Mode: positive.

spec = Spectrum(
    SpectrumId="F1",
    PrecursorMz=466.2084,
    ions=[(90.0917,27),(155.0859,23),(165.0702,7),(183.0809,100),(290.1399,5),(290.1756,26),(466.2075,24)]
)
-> C23H32NO9+; most likely C23H31NO9 as [M+H]+. No structure assigned. Likely class: Organooxygen compounds. Energy setting: 25.
Fragment ions: 90.0917: C4H12NO+; 155.0859: C12H11+; 165.0702: C13H9+; 183.0809: C13H11O+; 290.1399: C16H20NO4+; 290.1756: C17H24NO3+; 466.2075: C23H32NO9+ precursor

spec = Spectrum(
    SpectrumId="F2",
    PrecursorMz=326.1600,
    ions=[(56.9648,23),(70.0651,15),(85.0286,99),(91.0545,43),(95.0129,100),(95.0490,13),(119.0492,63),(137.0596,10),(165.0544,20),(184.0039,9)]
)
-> C16H24NO6+; most likely C16H23NO6 as [M+H]+. No structure assigned. Energy setting: 60.
Fragment ions: 70.0651: C4H8N+; 85.0286: C4H5O2+; 91.0545: C7H7+; 95.0129: C5H3O2+; 95.0490: C6H7O+; 119.0492: C8H7O+; 137.0596: C8H9O2+; 165.0544: C9H9O3+

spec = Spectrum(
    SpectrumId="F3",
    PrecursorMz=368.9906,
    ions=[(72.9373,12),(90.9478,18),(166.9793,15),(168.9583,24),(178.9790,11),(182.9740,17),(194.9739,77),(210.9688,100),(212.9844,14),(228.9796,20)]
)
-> Likely inorganic or metal-containing ion. Energy setting: 60.

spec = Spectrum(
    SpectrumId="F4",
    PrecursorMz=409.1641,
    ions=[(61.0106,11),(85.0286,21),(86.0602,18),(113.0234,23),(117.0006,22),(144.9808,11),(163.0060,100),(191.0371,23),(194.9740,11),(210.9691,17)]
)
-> Fragments with one fitting formula: 113.0234 C5H5O3+, 86.0602 C4H8NO+, 85.0286 C4H5O2+. Formula candidates: C16H29N2O8S+, score 0.23. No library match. Energy setting: 60.

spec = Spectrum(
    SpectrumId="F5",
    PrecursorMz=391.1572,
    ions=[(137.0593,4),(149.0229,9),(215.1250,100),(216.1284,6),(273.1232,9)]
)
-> Best ion formula, uncertain: C20H24NO7+. What was isolated is the M+1 isotope of that ion. Energy setting: 50.

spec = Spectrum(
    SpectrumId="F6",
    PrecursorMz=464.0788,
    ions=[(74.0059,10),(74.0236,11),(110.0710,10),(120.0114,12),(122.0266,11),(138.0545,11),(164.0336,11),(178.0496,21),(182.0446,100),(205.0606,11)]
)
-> C16H22N3O9S2+; most likely C16H21N3O9S2 as [M+H]+. No structure assigned. A better scan would help confirm this. Energy setting: 60.
Fragment ions: 74.0059: C2H4NS+; 74.0236: C2H4NO2+; 110.0710: C5H8N3+; 120.0114: C3H6NO2S+; 122.0266: C3H8NO2S+; 138.0545: C7H8NO2+; 164.0336: C8H6NO3+; 178.0496: C9H8NO3+; 182.0446: C8H8NO4+; 205.0606: C10H9N2O3+

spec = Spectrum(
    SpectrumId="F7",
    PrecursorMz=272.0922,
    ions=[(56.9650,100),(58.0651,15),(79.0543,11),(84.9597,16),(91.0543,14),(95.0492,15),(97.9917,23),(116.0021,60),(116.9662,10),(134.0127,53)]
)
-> Fragments with one fitting formula: 95.0492 C6H7O+, 91.0543 C7H7+, 79.0543 C6H7+, 58.0651 C3H8N+. Formula: undetermined. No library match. Energy setting: 80.

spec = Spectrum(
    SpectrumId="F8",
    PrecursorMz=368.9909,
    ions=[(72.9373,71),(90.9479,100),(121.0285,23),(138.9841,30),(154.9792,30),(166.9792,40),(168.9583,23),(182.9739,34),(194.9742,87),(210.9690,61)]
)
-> Likely inorganic or metal-containing ion. Energy setting: 80.

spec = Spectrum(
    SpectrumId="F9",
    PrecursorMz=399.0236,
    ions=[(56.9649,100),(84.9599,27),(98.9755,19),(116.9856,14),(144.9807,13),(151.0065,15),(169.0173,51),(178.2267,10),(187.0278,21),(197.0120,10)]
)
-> Formula: undetermined. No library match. Energy setting: 80.

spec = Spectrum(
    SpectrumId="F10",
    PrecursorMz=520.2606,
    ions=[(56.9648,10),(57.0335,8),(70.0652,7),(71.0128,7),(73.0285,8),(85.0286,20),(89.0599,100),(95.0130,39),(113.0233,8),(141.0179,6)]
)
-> Fragments with one fitting formula: 113.0233 C5H5O3+, 95.0130 C5H3O2+, 89.0599 C4H9O2+, 85.0286 C4H5O2+, 73.0285 C3H5O2+, 71.0128 C3H3O2+, 70.0652 C4H8N+, 57.0335 C3H5O+. Formula: undetermined. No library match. Energy setting: 80.

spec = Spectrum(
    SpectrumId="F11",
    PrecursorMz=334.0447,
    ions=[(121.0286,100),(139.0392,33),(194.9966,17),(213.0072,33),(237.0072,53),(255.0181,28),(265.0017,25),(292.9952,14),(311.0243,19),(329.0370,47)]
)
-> Reads as calcium adduct ion (CaC10H16NO9+). Energy setting: 20.

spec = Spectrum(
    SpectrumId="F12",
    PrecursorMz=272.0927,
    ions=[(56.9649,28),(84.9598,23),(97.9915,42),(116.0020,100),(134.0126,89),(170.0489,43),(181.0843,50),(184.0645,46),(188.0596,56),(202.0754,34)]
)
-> Formula: undetermined. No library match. Energy setting: 50.

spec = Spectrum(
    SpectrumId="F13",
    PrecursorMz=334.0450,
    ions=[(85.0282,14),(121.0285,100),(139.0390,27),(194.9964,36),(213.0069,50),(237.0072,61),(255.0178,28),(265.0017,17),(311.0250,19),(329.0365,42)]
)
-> Reads as calcium adduct ion (CaC10H16NO9+). Energy setting: 25.

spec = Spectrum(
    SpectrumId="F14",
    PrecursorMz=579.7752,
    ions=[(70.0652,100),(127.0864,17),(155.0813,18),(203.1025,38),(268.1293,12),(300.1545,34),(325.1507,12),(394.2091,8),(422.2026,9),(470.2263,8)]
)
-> Fragments with one fitting formula: 155.0813 C7H11N2O2+, 127.0864 C6H11N2O+, 70.0652 C4H8N+. Formula: undetermined. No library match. Energy setting: 30.

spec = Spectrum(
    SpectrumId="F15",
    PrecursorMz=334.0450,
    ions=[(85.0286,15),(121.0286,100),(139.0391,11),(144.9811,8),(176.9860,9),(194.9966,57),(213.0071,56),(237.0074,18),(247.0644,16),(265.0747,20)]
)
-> Reads as calcium adduct ion (CaC10H16NO9+). Energy setting: 40.

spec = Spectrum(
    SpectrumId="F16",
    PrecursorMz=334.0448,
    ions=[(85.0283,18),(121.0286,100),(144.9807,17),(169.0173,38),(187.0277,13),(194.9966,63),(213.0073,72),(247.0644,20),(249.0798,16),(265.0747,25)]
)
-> Reads as calcium adduct ion (CaC10H16NO9+). Energy setting: 50.

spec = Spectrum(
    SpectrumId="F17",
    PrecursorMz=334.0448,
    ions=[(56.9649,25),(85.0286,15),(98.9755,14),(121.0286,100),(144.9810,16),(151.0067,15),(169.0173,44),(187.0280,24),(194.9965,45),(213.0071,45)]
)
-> Reads as calcium adduct ion (CaC10H16NO9+). Energy setting: 60.

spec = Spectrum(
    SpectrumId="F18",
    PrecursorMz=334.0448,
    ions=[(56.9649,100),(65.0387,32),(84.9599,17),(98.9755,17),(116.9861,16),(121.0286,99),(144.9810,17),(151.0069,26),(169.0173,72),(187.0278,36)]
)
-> Reads as calcium adduct ion (CaC10H16NO9+). Energy setting: 80.

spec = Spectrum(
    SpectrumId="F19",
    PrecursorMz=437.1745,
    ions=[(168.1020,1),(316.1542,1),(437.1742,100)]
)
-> C21H29N2O6S+; most likely C21H28N2O6S as [M+H]+. No structure assigned. Likely class: Carboxylic acids and derivatives. A better scan would help confirm this. Energy setting: 10.
Possible structures for C21H28N2O6S [M+H]+ (probability): CN1C2CCC1C(C(=O)O)C(OC(=O)CC(SCC(N)C(=O)O)c1ccccc1)C2 (in silico), p=0.14; something else, p=0.86
Fragment ions: 168.1020: C9H14NO2+; 316.1542: C18H22NO4+; 437.1742: C21H29N2O6S+ precursor

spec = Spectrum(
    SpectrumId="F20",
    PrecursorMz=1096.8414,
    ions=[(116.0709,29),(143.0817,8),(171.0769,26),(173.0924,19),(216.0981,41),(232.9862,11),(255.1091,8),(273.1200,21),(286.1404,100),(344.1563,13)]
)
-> Fragments with one fitting formula: 173.0924 C7H13N2O3+, 171.0769 C7H11N2O3+, 143.0817 C6H11N2O2+, 116.0709 C5H10NO2+. Formula: undetermined. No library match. Energy setting: 30.

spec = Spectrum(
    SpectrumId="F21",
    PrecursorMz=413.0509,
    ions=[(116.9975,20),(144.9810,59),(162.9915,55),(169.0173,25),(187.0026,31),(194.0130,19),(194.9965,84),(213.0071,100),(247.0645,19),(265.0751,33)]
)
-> Likely metal adduct ion. Energy setting: 50.

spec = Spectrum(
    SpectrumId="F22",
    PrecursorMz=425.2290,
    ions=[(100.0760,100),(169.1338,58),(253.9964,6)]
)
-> Formula candidates: C21H33N2O7+, score 0.86. If right, neutral C21H32N2O7, [M+H]+. Under C21H33N2O7+: peaks explained: 169.1338 C9H17N2O+, 100.0760 C5H10NO+. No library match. Energy setting: 40.

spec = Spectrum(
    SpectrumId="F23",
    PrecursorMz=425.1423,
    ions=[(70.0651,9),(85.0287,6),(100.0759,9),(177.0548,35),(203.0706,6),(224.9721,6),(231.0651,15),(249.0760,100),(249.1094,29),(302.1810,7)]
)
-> Best ion formula, uncertain: C18H26NaO10+. Energy setting: 40.
Fragment ions: 85.0287: C4H5O2+; 177.0548: C10H9O3+; 203.0706: C12H11O3+; 231.0651: C13H11O4+; 249.0760: C13H13O5+; 249.1094: C12H18NaO4+

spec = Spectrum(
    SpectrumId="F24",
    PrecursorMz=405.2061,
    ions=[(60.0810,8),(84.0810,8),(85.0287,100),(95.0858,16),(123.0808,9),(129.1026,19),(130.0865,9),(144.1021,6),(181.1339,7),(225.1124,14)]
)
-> Fragments with one fitting formula: 144.1021 C7H14NO2+, 130.0865 C6H12NO2+, 129.1026 C6H13N2O+, 123.0808 C8H11O+, 95.0858 C7H11+, 85.0287 C4H5O2+, 84.0810 C5H10N+, 60.0810 C3H10N+. Formula candidates: C18H33N2O6S+, score 0.22. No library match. Energy setting: 40.

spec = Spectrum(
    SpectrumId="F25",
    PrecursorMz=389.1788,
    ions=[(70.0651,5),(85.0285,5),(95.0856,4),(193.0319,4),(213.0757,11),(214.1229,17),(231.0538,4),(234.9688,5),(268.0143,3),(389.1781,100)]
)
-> Fragments with one fitting formula: 95.0856 C7H11+, 85.0285 C4H5O2+, 70.0651 C4H8N+. Formula: undetermined. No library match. Energy setting: 40.

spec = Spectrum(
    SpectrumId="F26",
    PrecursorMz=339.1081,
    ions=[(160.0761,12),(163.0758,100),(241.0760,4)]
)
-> Best ion formula, uncertain: C16H19O8+. Energy setting: 40.
Fragment ions: 163.0758: C10H11O2+

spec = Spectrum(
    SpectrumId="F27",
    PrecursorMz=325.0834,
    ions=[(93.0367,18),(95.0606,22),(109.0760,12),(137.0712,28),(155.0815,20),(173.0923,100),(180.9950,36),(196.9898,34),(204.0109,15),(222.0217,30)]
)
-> C12H18N2NaO5S+; most likely C12H18N2O5S as [M+Na]+. No structure assigned. Likely class: Carboxylic acids and derivatives. A better scan would help confirm this. Energy setting: 40.
Fragment ions: 93.0367: C3H9OS+; 95.0606: C5H7N2+; 109.0760: C6H9N2+; 137.0712: C7H9N2O+; 155.0815: C7H11N2O2+; 173.0923: C7H13N2O3+; 180.9950: C8H5O3S+; 196.9898: C8H5O4S+; 204.0109: C10H6NO2S+; 222.0217: C10H8NO3S+

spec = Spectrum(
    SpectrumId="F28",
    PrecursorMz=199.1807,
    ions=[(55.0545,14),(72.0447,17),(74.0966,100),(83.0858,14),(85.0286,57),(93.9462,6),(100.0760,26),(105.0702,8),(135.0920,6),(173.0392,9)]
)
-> C11H23N2O+; most likely C11H22N2O as [M+H]+. No structure assigned. Likely class: Organic carbonic acids and derivatives. Energy setting: 40.
Fragment ions: 55.0545: C4H7+; 72.0447: C3H6NO+; 74.0966: C4H12N+; 83.0858: C6H11+; 100.0760: C5H10NO+ (C6H13N lost); 105.0702: C8H9+ (C3H14N2O lost)

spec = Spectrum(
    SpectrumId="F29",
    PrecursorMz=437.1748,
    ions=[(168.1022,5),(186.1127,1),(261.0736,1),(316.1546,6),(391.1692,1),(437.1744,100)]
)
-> C21H29N2O6S+; most likely C21H28N2O6S as [M+H]+. No structure assigned. Likely class: Carboxylic acids and derivatives. Energy setting: 15.
Possible structures for C21H28N2O6S [M+H]+ (probability): CN1C2CCC1C(C(=O)O)C(OC(=O)CC(SCC(N)C(=O)O)c1ccccc1)C2 (in silico), p=0.17; something else, p=0.83
Fragment ions: 168.1022: C9H14NO2+; 186.1127: C9H16NO3+; 261.0736: C18H13S+; 316.1546: C18H22NO4+; 391.1692: C20H27N2O4S+ (CH2O2 lost); 437.1744: C21H29N2O6S+ precursor

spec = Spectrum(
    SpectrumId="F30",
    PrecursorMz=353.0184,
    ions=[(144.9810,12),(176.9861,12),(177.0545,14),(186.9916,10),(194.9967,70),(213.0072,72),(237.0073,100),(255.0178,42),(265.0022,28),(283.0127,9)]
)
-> Likely metal adduct ion. Energy setting: 25.

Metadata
Study organism: Homo sapiens
Study: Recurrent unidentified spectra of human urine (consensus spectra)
